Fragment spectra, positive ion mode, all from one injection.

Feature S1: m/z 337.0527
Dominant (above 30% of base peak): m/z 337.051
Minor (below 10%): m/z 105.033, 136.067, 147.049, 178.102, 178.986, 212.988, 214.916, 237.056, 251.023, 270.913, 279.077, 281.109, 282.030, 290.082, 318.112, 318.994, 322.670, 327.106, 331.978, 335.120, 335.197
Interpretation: Composition C13H14NaO9+; not identified further. This ion alone may not settle the call. Retention 1.0 min.

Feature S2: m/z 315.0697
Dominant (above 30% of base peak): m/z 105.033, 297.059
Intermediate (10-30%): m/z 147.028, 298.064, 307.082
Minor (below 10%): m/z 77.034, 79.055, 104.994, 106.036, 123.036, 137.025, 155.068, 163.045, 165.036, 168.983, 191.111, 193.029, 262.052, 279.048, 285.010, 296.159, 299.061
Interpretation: Losses from the precursor: H2O to 297.059. [M+H]+ of C13H14O9; best candidate, uncertain: 2-benzoyloxy-3,4,5-trihydroxyhexanedioic acid, O=C(OC(C(=O)O)C(O)C(O)C(O)C(=O)O)c1ccccc1. A better scan would help confirm this. (p = 0.59). Retention 1.1 min.
Structure candidates for C13H14O9 [M+H]+, most likely first: 0.59 2-benzoyloxy-3,4,5-trihydroxyhexanedioic acid, O=C(OC(C(=O)O)C(O)C(O)C(O)C(=O)O)c1ccccc1; 0.41 other

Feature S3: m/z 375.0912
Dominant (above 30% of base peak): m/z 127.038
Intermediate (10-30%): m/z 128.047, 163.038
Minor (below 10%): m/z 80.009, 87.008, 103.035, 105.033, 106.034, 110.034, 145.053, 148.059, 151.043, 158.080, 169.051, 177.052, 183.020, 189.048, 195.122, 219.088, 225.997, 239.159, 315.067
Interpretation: Likely formula C15H18O11 ([M+H]+, ion C15H19O11+). A better scan would help confirm this. (p = 0.70). Retention 1.1 min.

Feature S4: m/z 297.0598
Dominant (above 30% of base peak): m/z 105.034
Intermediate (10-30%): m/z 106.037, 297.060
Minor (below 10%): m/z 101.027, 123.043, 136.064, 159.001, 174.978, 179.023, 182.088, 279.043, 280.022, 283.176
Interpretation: Likely formula C13H12O8 ([M+H]+, ion C13H13O8+). A better scan would help confirm this. (p = 0.72). Retention 1.2 min.
Structure candidates for C13H12O8 [M+H]+, most likely first: 0.08 2-(2-benzoyloxy-2-oxoethyl)-2-hydroxybutanedioic acid, O=C(O)CC(O)(CC(=O)OC(=O)c1ccccc1)C(=O)O; 0.05 2-benzoyloxypropane-1,2,3-tricarboxylic acid, O=C(O)CC(CC(=O)O)(OC(=O)c1ccccc1)C(=O)O; 0.87 other

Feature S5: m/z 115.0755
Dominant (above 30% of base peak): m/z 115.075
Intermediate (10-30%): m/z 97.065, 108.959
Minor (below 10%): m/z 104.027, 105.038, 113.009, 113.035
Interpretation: Losses from the precursor: H2O to 97.065. Likely formula C6H10O2 ([M+H]+, ion C6H11O2+). Retention 1.2 min.

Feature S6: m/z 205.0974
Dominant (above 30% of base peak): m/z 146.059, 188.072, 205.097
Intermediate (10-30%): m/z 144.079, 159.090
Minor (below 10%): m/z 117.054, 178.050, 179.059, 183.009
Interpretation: Losses from the precursor: CH2O2 to 159.090. Composition C11H13N2O2+; not identified further. A better scan would help confirm this. Retention 1.3 min.

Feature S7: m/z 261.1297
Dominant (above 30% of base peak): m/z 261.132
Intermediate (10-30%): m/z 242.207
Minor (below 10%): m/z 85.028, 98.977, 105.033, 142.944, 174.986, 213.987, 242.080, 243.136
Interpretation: Composition C10H22NaO6+; not identified further. This ion alone may not settle the call. Retention 1.3 min.

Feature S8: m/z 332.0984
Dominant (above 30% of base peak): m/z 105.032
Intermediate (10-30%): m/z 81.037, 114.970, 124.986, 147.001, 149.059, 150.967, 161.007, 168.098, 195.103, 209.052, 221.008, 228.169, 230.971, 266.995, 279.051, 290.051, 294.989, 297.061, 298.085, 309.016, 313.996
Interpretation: Losses from the precursor: H2O + NH3 to 297.061, C3H6 to 290.051. Likely formula C13H14O9 ([M+NH4]+, ion C13H18NO9+). A better scan would help confirm this. (p = 0.93). Retention 1.4 min.
Structure candidates for C13H14O9 [M+NH4]+, most likely first: 0.45 2-benzoyloxy-3,4,5-trihydroxyhexanedioic acid, O=C(OC(C(=O)O)C(O)C(O)C(O)C(=O)O)c1ccccc1; 0.04 O=C(OC(C(O)C(=O)O)C(O)C(O)C(=O)O)c1ccccc1 (in silico); 0.51 other

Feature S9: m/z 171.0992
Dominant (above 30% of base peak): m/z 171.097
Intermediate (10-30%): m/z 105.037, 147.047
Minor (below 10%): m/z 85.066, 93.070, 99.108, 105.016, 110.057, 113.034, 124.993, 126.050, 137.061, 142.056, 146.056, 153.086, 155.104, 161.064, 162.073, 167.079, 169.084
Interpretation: Tentative composition C7H16NaO3+. This ion alone may not settle the call. Retention 1.4 min.

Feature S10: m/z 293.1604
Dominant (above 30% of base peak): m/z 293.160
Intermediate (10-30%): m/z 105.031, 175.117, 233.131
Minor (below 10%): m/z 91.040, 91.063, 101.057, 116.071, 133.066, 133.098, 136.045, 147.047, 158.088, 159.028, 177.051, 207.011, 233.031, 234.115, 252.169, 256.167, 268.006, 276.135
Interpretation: Composition C14H21N4O3+; not identified further. A better scan would help confirm this. Retention 1.4 min.

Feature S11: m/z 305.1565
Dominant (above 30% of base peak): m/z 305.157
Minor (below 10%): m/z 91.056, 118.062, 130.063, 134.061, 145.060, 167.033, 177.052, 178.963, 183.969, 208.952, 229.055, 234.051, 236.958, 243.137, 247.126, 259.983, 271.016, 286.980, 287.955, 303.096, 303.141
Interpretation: Tentative composition C12H26NaO7+. This ion alone may not settle the call. Retention 1.5 min.

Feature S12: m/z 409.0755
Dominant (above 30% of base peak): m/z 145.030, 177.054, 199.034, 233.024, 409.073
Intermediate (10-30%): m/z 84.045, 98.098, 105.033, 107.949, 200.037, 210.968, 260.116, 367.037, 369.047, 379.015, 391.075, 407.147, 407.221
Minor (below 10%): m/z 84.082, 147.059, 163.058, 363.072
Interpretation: Losses from the precursor: CH2O2 to 363.072. Retention 1.5 min.

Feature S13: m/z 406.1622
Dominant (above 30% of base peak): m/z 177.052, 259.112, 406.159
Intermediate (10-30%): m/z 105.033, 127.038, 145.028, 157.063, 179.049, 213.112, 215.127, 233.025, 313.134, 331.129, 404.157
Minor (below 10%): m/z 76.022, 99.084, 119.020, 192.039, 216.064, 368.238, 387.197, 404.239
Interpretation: Losses from the precursor: C2H5NO2 to 331.129. Tentative composition C24H24NO5+. A better scan would help confirm this. (p = 0.82). Retention 1.6 min.

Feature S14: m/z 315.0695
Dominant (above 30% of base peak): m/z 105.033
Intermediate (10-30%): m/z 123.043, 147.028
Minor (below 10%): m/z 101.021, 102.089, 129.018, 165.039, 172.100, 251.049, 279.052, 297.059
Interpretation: [M+H]+ of C13H14O9; best candidate, uncertain: 2-benzoyloxy-3,4,5-trihydroxyhexanedioic acid, O=C(OC(C(=O)O)C(O)C(O)C(O)C(=O)O)c1ccccc1. (p = 0.64). Retention 1.6 min.
Structure candidates for C13H14O9 [M+H]+, most likely first: 0.64 2-benzoyloxy-3,4,5-trihydroxyhexanedioic acid, O=C(OC(C(=O)O)C(O)C(O)C(O)C(=O)O)c1ccccc1; 0.36 other

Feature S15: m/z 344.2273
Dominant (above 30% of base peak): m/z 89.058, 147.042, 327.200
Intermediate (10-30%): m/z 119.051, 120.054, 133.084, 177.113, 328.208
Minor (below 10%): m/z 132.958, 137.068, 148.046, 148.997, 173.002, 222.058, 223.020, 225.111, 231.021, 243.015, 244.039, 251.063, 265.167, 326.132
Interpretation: Losses from the precursor: NH3 to 327.200. Likely heptaethylene glycol, OCCOCCOCCOCCOCCOCCOCCO (C14H30O8, [M+NH4]+). Likely class: Organooxygen compounds. A better scan would help confirm this. (p = 0.89). Retention 1.6 min.
Structure candidates for C14H30O8 [M+NH4]+, most likely first: 0.89 heptaethylene glycol, OCCOCCOCCOCCOCCOCCOCCO; 0.11 other

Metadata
Organism: Citrus sinensis
MS platform: maXis 4G
This injection: extract: ethanol (100%); material: leaf
Study: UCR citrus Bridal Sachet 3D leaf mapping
Tags: citrus, orange, HLB, greening, leaf
